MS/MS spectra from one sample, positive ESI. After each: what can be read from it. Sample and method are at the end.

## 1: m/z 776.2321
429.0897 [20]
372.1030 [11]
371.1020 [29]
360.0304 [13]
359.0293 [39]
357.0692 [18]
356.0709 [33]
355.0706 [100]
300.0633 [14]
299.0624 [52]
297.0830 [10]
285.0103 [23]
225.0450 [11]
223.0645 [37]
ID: Likely siloxane background ion. Observed at 7.2 min.

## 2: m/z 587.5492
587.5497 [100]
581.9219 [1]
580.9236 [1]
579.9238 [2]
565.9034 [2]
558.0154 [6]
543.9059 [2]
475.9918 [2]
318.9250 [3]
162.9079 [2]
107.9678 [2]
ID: Ion formula C36H72N2NaO2+; adduct and structure open. Another ion of the same compound would help confirm this. Observed at 7.1 min.

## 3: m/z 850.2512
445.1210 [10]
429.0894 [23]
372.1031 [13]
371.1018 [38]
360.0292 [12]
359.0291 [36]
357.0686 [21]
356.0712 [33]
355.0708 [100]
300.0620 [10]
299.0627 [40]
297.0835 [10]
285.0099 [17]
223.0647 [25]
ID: Likely siloxane background ion. Observed at 7.5 min.

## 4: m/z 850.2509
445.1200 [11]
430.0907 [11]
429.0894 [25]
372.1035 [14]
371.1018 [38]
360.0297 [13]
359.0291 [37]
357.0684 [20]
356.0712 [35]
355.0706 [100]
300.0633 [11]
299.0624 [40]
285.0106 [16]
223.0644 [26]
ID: Likely siloxane background ion. Observed at 7.5 min.

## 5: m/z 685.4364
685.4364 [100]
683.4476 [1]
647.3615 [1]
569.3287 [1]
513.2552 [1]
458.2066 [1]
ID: Ion formula C42H63NaO4P+; adduct and structure open. Another ion of the same compound would help confirm this. Observed at 7.7 min.

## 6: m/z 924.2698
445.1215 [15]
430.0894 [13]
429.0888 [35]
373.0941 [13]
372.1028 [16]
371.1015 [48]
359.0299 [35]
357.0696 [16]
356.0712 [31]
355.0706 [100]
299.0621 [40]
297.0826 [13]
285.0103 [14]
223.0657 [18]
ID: Likely siloxane background ion. Observed at 7.8 min.

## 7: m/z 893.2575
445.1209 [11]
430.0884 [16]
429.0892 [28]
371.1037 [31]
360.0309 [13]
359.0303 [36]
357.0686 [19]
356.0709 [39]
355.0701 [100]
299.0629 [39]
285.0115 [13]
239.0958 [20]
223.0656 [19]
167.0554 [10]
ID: Likely siloxane background ion. Observed at 7.4 min.

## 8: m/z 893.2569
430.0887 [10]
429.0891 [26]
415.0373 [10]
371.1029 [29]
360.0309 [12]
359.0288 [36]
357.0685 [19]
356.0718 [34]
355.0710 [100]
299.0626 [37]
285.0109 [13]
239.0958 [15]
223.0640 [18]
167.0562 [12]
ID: Likely siloxane background ion. Observed at 7.6 min.

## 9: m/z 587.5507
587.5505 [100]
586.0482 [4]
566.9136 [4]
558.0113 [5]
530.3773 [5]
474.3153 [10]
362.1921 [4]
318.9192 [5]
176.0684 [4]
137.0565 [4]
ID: Best ion formula, uncertain: C36H72N2NaO2+. Another ion of the same compound would help confirm this. Observed at 7.8 min.

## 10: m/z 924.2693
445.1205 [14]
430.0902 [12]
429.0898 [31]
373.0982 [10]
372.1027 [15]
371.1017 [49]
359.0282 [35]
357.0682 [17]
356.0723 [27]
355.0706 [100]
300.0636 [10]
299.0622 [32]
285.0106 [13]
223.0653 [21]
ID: Likely siloxane background ion. Observed at 7.8 min.

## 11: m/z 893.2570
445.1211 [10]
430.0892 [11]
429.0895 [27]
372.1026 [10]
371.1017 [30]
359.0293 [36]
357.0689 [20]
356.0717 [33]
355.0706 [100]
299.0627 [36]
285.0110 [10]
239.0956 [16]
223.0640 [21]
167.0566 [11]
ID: Likely siloxane background ion. Observed at 7.5 min.

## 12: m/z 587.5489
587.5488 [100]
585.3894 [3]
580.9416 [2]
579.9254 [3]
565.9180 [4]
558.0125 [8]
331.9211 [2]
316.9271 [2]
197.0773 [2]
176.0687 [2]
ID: Ion formula C36H72N2NaO2+; adduct and structure open. Another ion of the same compound would help confirm this. Observed at 7.4 min.

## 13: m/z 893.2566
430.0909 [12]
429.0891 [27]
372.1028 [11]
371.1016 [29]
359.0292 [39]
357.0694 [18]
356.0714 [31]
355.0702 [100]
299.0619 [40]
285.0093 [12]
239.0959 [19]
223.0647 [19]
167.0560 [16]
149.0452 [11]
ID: Likely siloxane background ion. Observed at 7.5 min.

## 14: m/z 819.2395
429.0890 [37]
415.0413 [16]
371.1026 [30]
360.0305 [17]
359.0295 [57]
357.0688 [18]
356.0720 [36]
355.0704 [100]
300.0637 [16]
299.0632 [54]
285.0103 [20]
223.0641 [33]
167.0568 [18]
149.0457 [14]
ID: Likely siloxane background ion. Observed at 7.3 min.

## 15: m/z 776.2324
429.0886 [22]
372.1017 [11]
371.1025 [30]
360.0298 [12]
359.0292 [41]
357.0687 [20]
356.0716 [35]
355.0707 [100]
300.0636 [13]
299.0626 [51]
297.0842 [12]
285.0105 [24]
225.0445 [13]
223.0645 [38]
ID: Likely siloxane background ion. Observed at 7.2 min.

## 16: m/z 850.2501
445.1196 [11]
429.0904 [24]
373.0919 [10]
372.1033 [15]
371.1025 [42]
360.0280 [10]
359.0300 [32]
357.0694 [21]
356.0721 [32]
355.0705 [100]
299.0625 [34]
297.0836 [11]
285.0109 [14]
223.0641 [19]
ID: Likely siloxane background ion. Observed at 7.4 min.

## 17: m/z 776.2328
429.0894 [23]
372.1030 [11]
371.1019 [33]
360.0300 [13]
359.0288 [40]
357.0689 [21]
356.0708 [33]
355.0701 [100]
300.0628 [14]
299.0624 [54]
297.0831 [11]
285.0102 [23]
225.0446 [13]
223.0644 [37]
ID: Likely siloxane background ion. Observed at 7.2 min.

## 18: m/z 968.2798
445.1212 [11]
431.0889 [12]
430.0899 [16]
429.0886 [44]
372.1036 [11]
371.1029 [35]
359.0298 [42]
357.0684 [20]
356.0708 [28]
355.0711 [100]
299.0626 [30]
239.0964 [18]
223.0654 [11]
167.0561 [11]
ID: Likely siloxane background ion. Observed at 7.9 min.

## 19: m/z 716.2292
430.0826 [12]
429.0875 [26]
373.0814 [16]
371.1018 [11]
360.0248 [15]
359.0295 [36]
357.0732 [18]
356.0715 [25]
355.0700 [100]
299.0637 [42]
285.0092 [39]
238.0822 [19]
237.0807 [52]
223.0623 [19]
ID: Likely siloxane background ion. Observed at 7.5 min.

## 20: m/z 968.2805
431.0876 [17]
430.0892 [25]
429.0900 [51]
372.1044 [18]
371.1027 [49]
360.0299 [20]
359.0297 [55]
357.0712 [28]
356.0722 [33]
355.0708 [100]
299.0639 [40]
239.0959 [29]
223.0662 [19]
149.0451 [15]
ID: Likely siloxane background ion. A better scan would help confirm this. Observed at 7.9 min.

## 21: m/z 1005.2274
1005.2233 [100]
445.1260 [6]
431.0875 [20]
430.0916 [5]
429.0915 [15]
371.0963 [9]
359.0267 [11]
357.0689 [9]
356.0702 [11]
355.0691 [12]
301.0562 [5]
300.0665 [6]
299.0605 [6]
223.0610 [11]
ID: Likely siloxane background ion. A better scan would help confirm this. Observed at 7.7 min.

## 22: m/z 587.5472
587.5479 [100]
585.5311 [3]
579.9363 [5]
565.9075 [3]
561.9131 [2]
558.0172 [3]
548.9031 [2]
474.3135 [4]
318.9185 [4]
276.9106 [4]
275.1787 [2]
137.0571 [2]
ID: Best ion formula, uncertain: C36H72N2NaO2+. Another ion of the same compound would help confirm this. Observed at 7.7 min.

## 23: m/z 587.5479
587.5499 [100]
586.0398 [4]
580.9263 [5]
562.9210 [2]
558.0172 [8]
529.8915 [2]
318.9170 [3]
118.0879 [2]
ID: Best ion formula, uncertain: C36H72N2NaO2+. Another ion of the same compound would help confirm this. Observed at 7.3 min.

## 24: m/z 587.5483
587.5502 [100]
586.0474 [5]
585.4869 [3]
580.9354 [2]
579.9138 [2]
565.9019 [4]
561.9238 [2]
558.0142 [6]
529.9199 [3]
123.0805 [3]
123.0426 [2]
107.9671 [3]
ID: Ion formula C36H72N2NaO2+; adduct and structure open. Another ion of the same compound would help confirm this. Observed at 7.4 min.

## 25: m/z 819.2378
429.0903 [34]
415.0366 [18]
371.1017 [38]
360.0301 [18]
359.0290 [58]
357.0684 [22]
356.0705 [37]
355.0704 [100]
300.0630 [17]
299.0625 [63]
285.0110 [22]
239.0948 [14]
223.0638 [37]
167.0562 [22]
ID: Likely siloxane background ion. Observed at 7.2 min.

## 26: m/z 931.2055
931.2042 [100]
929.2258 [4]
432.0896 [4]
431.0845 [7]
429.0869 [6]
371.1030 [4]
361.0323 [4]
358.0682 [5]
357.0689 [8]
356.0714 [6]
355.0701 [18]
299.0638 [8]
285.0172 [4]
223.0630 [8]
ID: Likely siloxane background ion. Observed at 7.3 min.

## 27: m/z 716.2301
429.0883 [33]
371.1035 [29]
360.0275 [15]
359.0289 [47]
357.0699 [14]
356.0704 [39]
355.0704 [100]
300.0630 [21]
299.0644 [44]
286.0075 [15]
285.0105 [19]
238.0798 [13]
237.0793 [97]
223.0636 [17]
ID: Likely siloxane background ion. Observed at 7.4 min.

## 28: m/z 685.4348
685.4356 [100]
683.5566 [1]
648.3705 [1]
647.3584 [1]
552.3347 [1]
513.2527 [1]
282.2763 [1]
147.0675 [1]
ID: Best ion formula, uncertain: C42H63NaO4P+. Another ion of the same compound would help confirm this. Observed at 7.6 min.

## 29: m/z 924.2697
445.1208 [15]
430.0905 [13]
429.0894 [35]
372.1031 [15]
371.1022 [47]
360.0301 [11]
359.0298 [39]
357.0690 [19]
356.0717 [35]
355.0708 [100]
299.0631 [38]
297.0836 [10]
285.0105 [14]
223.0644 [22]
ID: Likely siloxane background ion. Observed at 7.9 min.

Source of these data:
Mass spectrometer: impact HD
Run details: run type: standard
Data set: Mixture of 33 substrates commonly found in diet - Stability test
Keywords: chemical standards, food compounds
